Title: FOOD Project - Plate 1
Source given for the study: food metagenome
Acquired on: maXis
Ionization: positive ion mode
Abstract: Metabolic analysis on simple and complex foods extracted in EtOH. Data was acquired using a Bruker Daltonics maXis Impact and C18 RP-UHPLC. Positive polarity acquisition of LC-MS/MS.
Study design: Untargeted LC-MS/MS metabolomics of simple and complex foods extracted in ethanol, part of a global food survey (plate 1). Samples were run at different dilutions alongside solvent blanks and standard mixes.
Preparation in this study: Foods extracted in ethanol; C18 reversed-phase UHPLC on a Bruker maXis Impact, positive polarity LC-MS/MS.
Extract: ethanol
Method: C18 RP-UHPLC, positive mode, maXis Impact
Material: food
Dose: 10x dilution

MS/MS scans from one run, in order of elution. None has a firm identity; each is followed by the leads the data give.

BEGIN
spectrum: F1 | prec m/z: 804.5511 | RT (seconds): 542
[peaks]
804.5528 (1.00) [C44H80NNaO8P+ precursor]
146.9812 (0.78) [C2H5NaO4P+]
621.4855 (0.62)
745.4782 (0.59) [C41H71NaO8P+ loss of C3H9N]
184.0736 (0.51)
746.4844 (0.35) [C41H72NaO8P+•]
622.4882 (0.33)
599.5060 (0.27) [C39H67O4+]
623.4982 (0.09)
600.5007 (0.09) [C38H66NO4+]
86.0962 (0.08) [C5H12N+]
747.4828 (0.07)
185.0763 (0.07)
164.9923 (0.07) [C2H7NaO5P+]
465.2388 (0.05)
601.5155 (0.05) [C37H70NaO4+]
502.3233 (0.04)
263.2349 (0.03) [C16H32NaO+]
524.3046 (0.03)
745.3881 (0.03)
END
A weak lead: PC 36:4, C44H80NO8P, [M+Na]+. Confidence 0.61.

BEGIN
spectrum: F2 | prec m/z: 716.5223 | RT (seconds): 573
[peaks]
575.5031 (1.00) [C37H67O4+]
576.5068 (0.56)
184.0727 (0.13) [C5H15NO4P+]
577.5060 (0.10)
313.2772 (0.09)
306.2793 (0.09) [C20H36NO+]
365.1071 (0.08)
713.7430 (0.08)
263.2399 (0.06)
714.2432 (0.05)
123.1168 (0.05) [C9H15+]
713.4949 (0.04)
337.2712 (0.04)
END
Composition C39H75NO8P+; not identified further. Likely class: Glycerophospholipids. A better scan would help confirm this. Confidence 0.95.

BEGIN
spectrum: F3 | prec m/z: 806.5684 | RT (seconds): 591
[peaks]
806.5666 (1.00)
146.9816 (0.68) [C2H5NaO4P+]
747.4977 (0.46) [C41H73NaO8P+ loss of C3H9N]
623.5037 (0.43)
601.5174 (0.27)
624.5063 (0.20)
748.5021 (0.16)
184.0732 (0.12)
602.5234 (0.10)
804.5612 (0.08)
621.4833 (0.06)
749.5098 (0.06) [C41H75NaO8P+ loss of C3H7N]
745.4786 (0.06)
86.0954 (0.06)
625.5137 (0.05)
117.0943 (0.05)
147.9848 (0.05)
END
Best ion formula, uncertain: C44H82NNaO8P+. Likely class: Glycerophospholipids. Confidence 0.74.

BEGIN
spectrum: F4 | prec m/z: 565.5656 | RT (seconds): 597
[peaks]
282.2792 (1.00) [C18H36NO+]
310.3092 (0.89)
299.3062 (0.25) [C18H39N2O+]
327.3394 (0.20)
281.2946 (0.20) [C18H37N2+]
283.2820 (0.19)
309.3264 (0.18) [C20H41N2+]
311.3145 (0.18)
565.5662 (0.08) [C36H73N2O2+ precursor]
300.3099 (0.08)
328.3410 (0.05)
312.3188 (0.05)
END
Best ion formula, uncertain: C36H73N2O2+. This spectrum alone may not be enough to confirm it. Confidence 0.76.
Ranked candidates for C36H72N2O2 [M+H]+: 0.11 N-[2-(hexadecanoylamino)ethyl]octadecanamide, CCCCCCCCCCCCCCCCCC(=O)NCCNC(=O)CCCCCCCCCCCCCCC; 0.05 CCCCCCCCCCCCCCCC(=O)NCCN(CC)C(=O)CCCCCCCCCCCCCCC (in silico); 0.84 other

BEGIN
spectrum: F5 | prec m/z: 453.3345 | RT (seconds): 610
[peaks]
187.0365 (1.00) [C9H8NaO3+]
188.0408 (0.14)
453.3349 (0.12) [C28H46NaO3+ precursor]
END
Best ion formula, uncertain: C28H46NaO3+. This ion alone may not settle the call. Confidence 0.64.

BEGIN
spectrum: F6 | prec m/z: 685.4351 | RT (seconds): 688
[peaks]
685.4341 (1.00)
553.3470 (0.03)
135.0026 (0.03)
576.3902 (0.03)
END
[M+Na]+ of C42H63O4P; best candidate, uncertain: Tris(2,4-di-tert-butylphenyl)phosphate, CC(C)(C)c1ccc(OP(=O)(Oc2ccc(C(C)(C)C)cc2C(C)(C)C)Oc2ccc(C(C)(C)C)cc2C(C)(C)C)c(C(C)(C)C)c1. This ion alone may not settle the call. Confidence 0.56.

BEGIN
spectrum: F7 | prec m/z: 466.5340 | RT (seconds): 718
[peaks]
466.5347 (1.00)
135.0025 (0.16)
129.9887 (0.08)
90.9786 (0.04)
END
Best ion formula, uncertain: C32H68N+. A better scan would help confirm this.

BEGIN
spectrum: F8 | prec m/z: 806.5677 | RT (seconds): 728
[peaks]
806.5678 (1.00) [C44H82NNaO8P+ precursor]
146.9819 (0.77) [C2H5NaO4P+]
747.4934 (0.56) [C41H73NaO8P+ loss of C3H9N]
623.5016 (0.53)
748.4984 (0.26)
601.5213 (0.23) [C39H69O4+]
624.5054 (0.22)
602.5220 (0.11)
86.0965 (0.08) [C5H12N+]
749.5038 (0.06)
625.5068 (0.06)
164.9919 (0.05) [C2H7NaO5P+]
751.5240 (0.05) [C41H77NaO8P+ loss of C3H5N]
603.5262 (0.04)
627.5300 (0.04)
465.2365 (0.03) [C23H39NaO6P+]
END
Best ion formula, uncertain: C44H82NNaO8P+. Likely class: Glycerophospholipids. Confidence 0.74.

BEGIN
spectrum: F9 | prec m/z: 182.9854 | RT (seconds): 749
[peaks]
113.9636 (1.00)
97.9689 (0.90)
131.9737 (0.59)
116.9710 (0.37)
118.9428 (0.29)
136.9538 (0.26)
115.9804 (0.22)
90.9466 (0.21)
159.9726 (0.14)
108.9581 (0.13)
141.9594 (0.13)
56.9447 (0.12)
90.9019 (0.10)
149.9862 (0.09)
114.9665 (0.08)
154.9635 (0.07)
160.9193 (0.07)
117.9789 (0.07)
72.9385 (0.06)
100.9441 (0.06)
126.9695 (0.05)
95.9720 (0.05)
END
Likely inorganic or metal-containing ion. Confidence 0.80.
